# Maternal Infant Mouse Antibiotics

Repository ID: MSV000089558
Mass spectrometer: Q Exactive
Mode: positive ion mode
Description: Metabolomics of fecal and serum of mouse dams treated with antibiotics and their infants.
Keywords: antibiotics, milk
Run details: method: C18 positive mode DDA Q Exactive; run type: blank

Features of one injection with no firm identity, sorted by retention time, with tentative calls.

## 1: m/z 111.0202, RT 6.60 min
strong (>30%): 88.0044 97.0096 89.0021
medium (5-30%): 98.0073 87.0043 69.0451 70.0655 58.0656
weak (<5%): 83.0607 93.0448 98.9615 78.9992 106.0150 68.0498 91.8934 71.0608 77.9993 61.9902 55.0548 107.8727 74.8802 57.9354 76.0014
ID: No confident formula. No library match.

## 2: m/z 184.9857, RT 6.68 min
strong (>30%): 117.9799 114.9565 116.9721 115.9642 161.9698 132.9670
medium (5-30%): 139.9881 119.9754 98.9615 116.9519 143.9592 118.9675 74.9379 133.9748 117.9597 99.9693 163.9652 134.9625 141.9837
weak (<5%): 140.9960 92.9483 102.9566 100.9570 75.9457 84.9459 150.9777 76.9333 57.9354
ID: Likely inorganic or metal-containing ion.

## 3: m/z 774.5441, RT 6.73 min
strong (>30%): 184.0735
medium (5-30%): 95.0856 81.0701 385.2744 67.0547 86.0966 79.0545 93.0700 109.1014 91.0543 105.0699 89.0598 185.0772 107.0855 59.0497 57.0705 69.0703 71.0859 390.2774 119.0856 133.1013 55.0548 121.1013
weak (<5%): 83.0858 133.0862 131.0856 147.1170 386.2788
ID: Best ion formula, uncertain: C45H77NO7P+. Class: Glycerophospholipids.
Fragment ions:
  390.2774 C20H41NO4P+
  385.2744 C25H37O3+
  184.0735 C5H15NO4P+
  147.1170 C11H15+
  133.1013 C10H13+
  131.0856 C10H11+
  121.1013 C9H13+
  119.0856 C9H11+
  109.1014 C8H13+
  107.0855 C8H11+
  105.0699 C8H9+
  95.0856 C7H11+
  93.0700 C7H9+
  91.0543 C7H7+
  86.0966 C5H12N+
  83.0858 C6H11+
  81.0701 C6H9+
  79.0545 C6H7+
  71.0859 C5H11+
  69.0703 C5H9+
  67.0547 C5H7+
  59.0497 C3H7O+
  57.0705 C4H9+
  55.0548 C4H7+

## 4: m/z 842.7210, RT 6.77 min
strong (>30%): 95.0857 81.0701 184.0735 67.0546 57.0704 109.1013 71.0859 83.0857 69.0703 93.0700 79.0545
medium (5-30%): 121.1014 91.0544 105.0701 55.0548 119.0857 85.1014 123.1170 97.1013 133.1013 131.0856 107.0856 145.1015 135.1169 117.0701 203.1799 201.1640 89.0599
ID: By mass alone: 145.1015 C11H13+, 135.1169 C10H15+, 133.1013 C10H13+, 131.0856 C10H11+, 123.1170 C9H15+, 121.1014 C9H13+, 119.0857 C9H11+, 117.0701 C9H9+, 109.1013 C8H13+, 107.0856 C8H11+, 105.0701 C8H9+, 97.1013 C7H13+, 95.0857 C7H11+, 93.0700 C7H9+, 91.0544 C7H7+, 89.0599 C4H9O2+, 85.1014 C6H13+, 83.0857 C6H11+, 81.0701 C6H9+, 79.0545 C6H7+, 71.0859 C5H11+, 69.0703 C5H9+, 67.0546 C5H7+, 57.0704 C4H9+, 55.0548 C4H7+. No confident formula. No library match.

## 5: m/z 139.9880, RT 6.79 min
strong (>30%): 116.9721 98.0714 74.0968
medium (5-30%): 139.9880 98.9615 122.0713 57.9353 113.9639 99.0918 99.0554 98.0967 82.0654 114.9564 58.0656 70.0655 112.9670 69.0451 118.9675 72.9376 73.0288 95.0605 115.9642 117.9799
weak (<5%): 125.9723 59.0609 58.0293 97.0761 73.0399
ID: Likely inorganic or metal-containing ion. A better scan would help confirm this.

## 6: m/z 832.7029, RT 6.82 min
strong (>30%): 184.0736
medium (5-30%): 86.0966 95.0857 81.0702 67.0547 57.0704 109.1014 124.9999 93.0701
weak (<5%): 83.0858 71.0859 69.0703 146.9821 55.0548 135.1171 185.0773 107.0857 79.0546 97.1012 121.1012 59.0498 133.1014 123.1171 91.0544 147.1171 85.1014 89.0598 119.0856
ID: By mass alone: 109.1014 C8H13+, 95.0857 C7H11+, 93.0701 C7H9+, 86.0966 C5H12N+, 81.0702 C6H9+, 67.0547 C5H7+, 57.0704 C4H9+. No confident formula. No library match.

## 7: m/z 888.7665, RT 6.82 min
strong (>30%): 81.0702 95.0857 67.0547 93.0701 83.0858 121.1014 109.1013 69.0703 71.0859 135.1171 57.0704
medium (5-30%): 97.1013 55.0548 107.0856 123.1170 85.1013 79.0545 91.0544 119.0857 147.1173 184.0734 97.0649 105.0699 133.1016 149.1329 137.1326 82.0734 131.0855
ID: C55H102NO7+; most likely C55H98O7 as [M+NH4]+. No structure assigned. Class: Glycerolipids.
Fragment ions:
  184.0734 C9H12O4+•
  149.1329 C11H17+
  147.1173 C11H15+
  137.1326 C10H17+
  135.1171 C10H15+
  133.1016 C10H13+
  131.0855 C10H11+
  123.1170 C9H15+
  121.1014 C9H13+
  119.0857 C9H11+
  109.1013 C8H13+
  107.0856 C8H11+
  105.0699 C8H9+
  97.1013 C7H13+
  97.0649 C6H9O+
  95.0857 C7H11+
  93.0701 C7H9+
  91.0544 C7H7+
  85.1013 C6H13+
  83.0858 C6H11+
  81.0702 C6H9+
  79.0545 C6H7+
  71.0859 C5H11+
  69.0703 C5H9+
  67.0547 C5H7+
  57.0704 C4H9+
  55.0548 C4H7+

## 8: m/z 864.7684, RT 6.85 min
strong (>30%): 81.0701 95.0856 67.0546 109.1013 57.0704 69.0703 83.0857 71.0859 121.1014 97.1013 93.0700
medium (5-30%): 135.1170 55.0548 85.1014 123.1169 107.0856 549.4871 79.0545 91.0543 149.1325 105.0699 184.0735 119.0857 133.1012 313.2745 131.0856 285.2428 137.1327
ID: Best ion formula, uncertain: C53H102NO7+.
Fragment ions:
  549.4871 C35H65O4+
  313.2745 C19H37O3+
  285.2428 C17H33O3+
  184.0735 C9H12O4+•
  149.1325 C11H17+
  137.1327 C10H17+
  135.1170 C10H15+
  133.1012 C10H13+
  131.0856 C10H11+
  123.1169 C9H15+
  121.1014 C9H13+
  119.0857 C9H11+
  109.1013 C8H13+
  107.0856 C8H11+
  105.0699 C8H9+
  97.1013 C7H13+
  95.0856 C7H11+
  93.0700 C7H9+
  91.0543 C7H7+
  85.1014 C6H13+
  83.0857 C6H11+
  81.0701 C6H9+
  79.0545 C6H7+
  71.0859 C5H11+
  69.0703 C5H9+
  67.0546 C5H7+
  57.0704 C4H9+
  55.0548 C4H7+

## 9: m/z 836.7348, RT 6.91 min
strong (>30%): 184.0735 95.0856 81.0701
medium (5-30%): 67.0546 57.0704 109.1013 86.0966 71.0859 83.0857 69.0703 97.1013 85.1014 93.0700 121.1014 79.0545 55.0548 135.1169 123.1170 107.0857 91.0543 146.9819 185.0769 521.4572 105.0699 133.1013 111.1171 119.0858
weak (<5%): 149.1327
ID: By mass alone: 135.1169 C10H15+, 133.1013 C10H13+, 123.1170 C9H15+, 121.1014 C9H13+, 119.0858 C9H11+, 111.1171 C8H15+, 109.1013 C8H13+, 107.0857 C8H11+, 105.0699 C8H9+, 97.1013 C7H13+, 95.0856 C7H11+, 93.0700 C7H9+, 91.0543 C7H7+, 86.0966 C5H12N+, 85.1014 C6H13+, 83.0857 C6H11+, 81.0701 C6H9+, 79.0545 C6H7+, 71.0859 C5H11+, 69.0703 C5H9+, 67.0546 C5H7+, 57.0704 C4H9+, 55.0548 C4H7+. No confident formula. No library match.

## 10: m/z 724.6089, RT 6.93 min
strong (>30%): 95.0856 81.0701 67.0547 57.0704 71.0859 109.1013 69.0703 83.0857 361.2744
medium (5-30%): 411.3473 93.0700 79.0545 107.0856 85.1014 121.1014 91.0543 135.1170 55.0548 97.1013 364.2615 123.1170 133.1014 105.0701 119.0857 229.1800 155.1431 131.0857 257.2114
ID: Best ion formula, uncertain: C43H82NO7+.
Fragment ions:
  411.3473 C25H47O4+
  364.2615 C22H36O4+•
  361.2744 C23H37O3+
  257.2114 C15H29O3+
  229.1800 C13H25O3+
  155.1431 C10H19O+
  135.1170 C10H15+
  133.1014 C10H13+
  131.0857 C10H11+
  123.1170 C9H15+
  121.1014 C9H13+
  119.0857 C9H11+
  109.1013 C8H13+
  107.0856 C8H11+
  105.0701 C8H9+
  97.1013 C7H13+
  95.0856 C7H11+
  93.0700 C7H9+
  91.0543 C7H7+
  85.1014 C6H13+
  83.0857 C6H11+
  81.0701 C6H9+
  79.0545 C6H7+
  71.0859 C5H11+
  69.0703 C5H9+
  67.0547 C5H7+
  57.0704 C4H9+
  55.0548 C4H7+

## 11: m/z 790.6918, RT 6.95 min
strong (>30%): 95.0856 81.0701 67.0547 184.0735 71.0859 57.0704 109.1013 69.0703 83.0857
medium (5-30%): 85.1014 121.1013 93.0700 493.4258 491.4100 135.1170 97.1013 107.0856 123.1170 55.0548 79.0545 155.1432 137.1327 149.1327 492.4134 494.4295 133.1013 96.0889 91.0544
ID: By mass alone: 155.1432 C10H19O+, 149.1327 C11H17+, 137.1327 C10H17+, 135.1170 C10H15+, 133.1013 C10H13+, 123.1170 C9H15+, 121.1013 C9H13+, 109.1013 C8H13+, 107.0856 C8H11+, 97.1013 C7H13+, 95.0856 C7H11+, 93.0700 C7H9+, 91.0544 C7H7+, 85.1014 C6H13+, 83.0857 C6H11+, 81.0701 C6H9+, 79.0545 C6H7+, 71.0859 C5H11+, 69.0703 C5H9+, 67.0547 C5H7+, 57.0704 C4H9+, 55.0548 C4H7+. No confident formula. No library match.

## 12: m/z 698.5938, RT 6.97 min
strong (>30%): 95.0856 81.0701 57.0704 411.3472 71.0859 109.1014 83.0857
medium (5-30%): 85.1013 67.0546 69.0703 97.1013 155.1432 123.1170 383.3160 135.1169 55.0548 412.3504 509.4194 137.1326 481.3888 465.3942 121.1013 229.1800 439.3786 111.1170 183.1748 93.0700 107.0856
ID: Best ion formula, uncertain: C41H80NO7+.
Fragment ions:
  509.4194 C31H57O5+
  481.3888 C29H53O5+
  465.3942 C29H53O4+
  439.3786 C27H51O4+
  411.3472 C25H47O4+
  383.3160 C23H43O4+
  229.1800 C13H25O3+
  183.1748 C12H23O+
  155.1432 C10H19O+
  137.1326 C10H17+
  135.1169 C10H15+
  123.1170 C9H15+
  121.1013 C9H13+
  111.1170 C8H15+
  109.1014 C8H13+
  107.0856 C8H11+
  97.1013 C7H13+
  95.0856 C7H11+
  93.0700 C7H9+
  85.1013 C6H13+
  83.0857 C6H11+
  81.0701 C6H9+
  71.0859 C5H11+
  69.0703 C5H9+
  67.0546 C5H7+
  57.0704 C4H9+
  55.0548 C4H7+

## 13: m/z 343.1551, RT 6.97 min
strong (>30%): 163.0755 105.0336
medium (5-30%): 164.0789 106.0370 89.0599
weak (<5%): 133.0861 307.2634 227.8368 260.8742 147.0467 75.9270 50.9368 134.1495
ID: Tentatively Di(propylene glycol) dibenzoate, CC(COCC(C)OC(=O)c1ccccc1)OC(=O)c1ccccc1 (C20H22O5, [M+H]+). Class: Benzene and substituted derivatives.
Fragment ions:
  163.0755 C10H11O2+
  105.0336 C7H5O+
Candidates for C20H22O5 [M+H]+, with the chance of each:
  Di(propylene glycol) dibenzoate, CC(COCC(C)OC(=O)c1ccccc1)OC(=O)c1ccccc1 (60%)
  2-(2-benzoyloxypropoxy)propyl benzoate, CC(COC(=O)c1ccccc1)OCC(C)OC(=O)c1ccccc1 (11%)
  3-(3-benzoyloxypropoxy)propyl benzoate, O=C(OCCCOCCCOC(=O)c1ccccc1)c1ccccc1 (10%)
  2-(1-benzoyloxypropan-2-yloxy)propyl benzoate, CC(COC(=O)c1ccccc1)OC(C)COC(=O)c1ccccc1 (9%)
  other (10%)

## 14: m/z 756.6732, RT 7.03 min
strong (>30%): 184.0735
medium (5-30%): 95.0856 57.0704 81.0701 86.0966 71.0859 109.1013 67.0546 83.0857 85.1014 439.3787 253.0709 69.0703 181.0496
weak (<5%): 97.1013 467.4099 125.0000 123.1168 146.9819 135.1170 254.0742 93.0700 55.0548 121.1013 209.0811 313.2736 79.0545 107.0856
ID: By mass alone: 109.1013 C8H13+, 95.0856 C7H11+, 86.0966 C5H12N+, 85.1014 C6H13+, 83.0857 C6H11+, 81.0701 C6H9+, 71.0859 C5H11+, 69.0703 C5H9+, 67.0546 C5H7+, 57.0704 C4H9+. No confident formula. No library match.

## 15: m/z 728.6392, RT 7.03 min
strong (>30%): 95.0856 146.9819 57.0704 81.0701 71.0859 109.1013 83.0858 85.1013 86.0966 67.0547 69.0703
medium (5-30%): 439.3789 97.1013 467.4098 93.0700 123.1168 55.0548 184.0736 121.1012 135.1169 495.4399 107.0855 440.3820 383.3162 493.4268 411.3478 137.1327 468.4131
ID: By mass alone: 137.1327 C10H17+, 135.1169 C10H15+, 123.1168 C9H15+, 121.1012 C9H13+, 109.1013 C8H13+, 107.0855 C8H11+, 97.1013 C7H13+, 95.0856 C7H11+, 93.0700 C7H9+, 86.0966 C5H12N+, 85.1013 C6H13+, 83.0858 C6H11+, 81.0701 C6H9+, 71.0859 C5H11+, 69.0703 C5H9+, 67.0547 C5H7+, 57.0704 C4H9+, 55.0548 C4H7+. No confident formula. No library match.

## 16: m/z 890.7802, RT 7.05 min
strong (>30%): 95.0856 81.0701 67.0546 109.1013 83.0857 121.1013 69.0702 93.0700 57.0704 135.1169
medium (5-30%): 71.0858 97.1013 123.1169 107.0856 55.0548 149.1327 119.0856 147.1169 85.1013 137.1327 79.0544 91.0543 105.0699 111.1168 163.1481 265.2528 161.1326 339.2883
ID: C55H104NO7+; most likely C55H100O7 as [M+NH4]+. No structure assigned. Class: Glycerolipids.
Fragment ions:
  265.2528 C18H33O+
  163.1481 C12H19+
  161.1326 C12H17+
  149.1327 C11H17+
  147.1169 C11H15+
  137.1327 C10H17+
  135.1169 C10H15+
  123.1169 C9H15+
  121.1013 C9H13+
  119.0856 C9H11+
  111.1168 C8H15+
  109.1013 C8H13+
  107.0856 C8H11+
  105.0699 C8H9+
  97.1013 C7H13+
  95.0856 C7H11+
  93.0700 C7H9+
  91.0543 C7H7+
  85.1013 C6H13+
  83.0857 C6H11+
  81.0701 C6H9+
  79.0544 C6H7+
  71.0858 C5H11+
  69.0702 C5H9+
  67.0546 C5H7+
  57.0704 C4H9+
  55.0548 C4H7+

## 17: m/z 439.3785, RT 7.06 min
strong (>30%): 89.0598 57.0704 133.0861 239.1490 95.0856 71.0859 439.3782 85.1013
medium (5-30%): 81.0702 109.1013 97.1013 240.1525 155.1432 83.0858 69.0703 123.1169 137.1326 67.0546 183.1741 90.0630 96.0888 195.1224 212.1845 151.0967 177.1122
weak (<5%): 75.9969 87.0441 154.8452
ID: Best ion formula, uncertain: C27H51O4+.
Fragment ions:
  439.3782 C27H51O4+ (precursor)
  183.1741 C12H23O+
  155.1432 C10H19O+
  151.0967 C6H15O4+
  137.1326 C10H17+
  123.1169 C9H15+
  109.1013 C8H13+
  97.1013 C7H13+
  95.0856 C7H11+
  87.0441 C4H7O2+
  85.1013 C6H13+
  83.0858 C6H11+
  81.0702 C6H9+
  71.0859 C5H11+
  69.0703 C5H9+
  67.0546 C5H7+
  57.0704 C4H9+

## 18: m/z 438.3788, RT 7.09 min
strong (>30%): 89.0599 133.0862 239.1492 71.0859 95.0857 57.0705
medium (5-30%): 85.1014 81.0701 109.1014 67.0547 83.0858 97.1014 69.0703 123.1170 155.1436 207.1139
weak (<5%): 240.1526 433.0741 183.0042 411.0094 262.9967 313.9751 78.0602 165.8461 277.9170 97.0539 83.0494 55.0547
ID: C23H52NO6+; most likely C23H48O6 as [M+NH4]+. No structure assigned. Class: Organooxygen compounds. A better scan would help confirm this.
Fragment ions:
  239.1492 C10H23O6+
  155.1436 C10H19O+
  123.1170 C9H15+
  109.1014 C8H13+
  97.1014 C7H13+
  95.0857 C7H11+
  85.1014 C6H13+
  83.0858 C6H11+
  81.0701 C6H9+
  71.0859 C5H11+
  69.0703 C5H9+
  67.0547 C5H7+
  57.0705 C4H9+
Candidates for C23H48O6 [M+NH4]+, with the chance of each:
  2-[2-[2-[2-(2-tridecoxyethoxy)ethoxy]ethoxy]ethoxy]ethanol, CCCCCCCCCCCCCOCCOCCOCCOCCOCCO (15%)
  CCCCCCCCCCCC(C)OCCOCCOCCOCCOCCO (in silico) (11%)
  other (74%)

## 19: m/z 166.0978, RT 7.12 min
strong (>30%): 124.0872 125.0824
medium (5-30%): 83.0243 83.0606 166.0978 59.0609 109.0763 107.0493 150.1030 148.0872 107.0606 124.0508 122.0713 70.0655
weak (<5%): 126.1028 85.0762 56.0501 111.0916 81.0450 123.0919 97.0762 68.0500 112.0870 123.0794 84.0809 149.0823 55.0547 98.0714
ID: C8H12N3O+; most likely C8H11N3O as [M+H]+. No structure assigned.
Fragment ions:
  166.0978 C8H12N3O+ (precursor)
  148.0872 C8H10N3+ (loss of H2O)
  124.0872 C6H10N3+ (loss of C2H2O)
  124.0508 C5H6N3O+ (loss of C3H6)
  122.0713 C6H8N3+ (loss of C2H4O)
  111.0916 C6H11N2+ (loss of C2HNO)
  109.0763 C6H9N2+ (loss of C2H3NO)
  107.0606 C6H7N2+ (loss of C2H5NO)
  107.0493 C7H7O+ (loss of CH5N3)
  85.0762 C4H9N2+ (loss of C4H3NO)
  83.0606 C4H7N2+ (loss of C4H5NO)
  83.0243 C3H3N2O+ (loss of C5H9N)
  81.0450 C4H5N2+ (loss of C4H7NO)
  70.0655 C4H8N+ (loss of C4H4N2O)
  59.0609 C2H7N2+
  56.0501 C3H6N+
Candidates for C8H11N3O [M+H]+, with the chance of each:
  N-(2,5-dimethylpyrimidin-4-yl)acetamide, CC(=O)Nc1nc(C)ncc1C (in silico) (9%)
  CC(=O)Nc1cnc(C)nc1C (in silico) (4%)
  CC(=O)Nc1nc(C)cnc1C (in silico) (4%)
  other (83%)
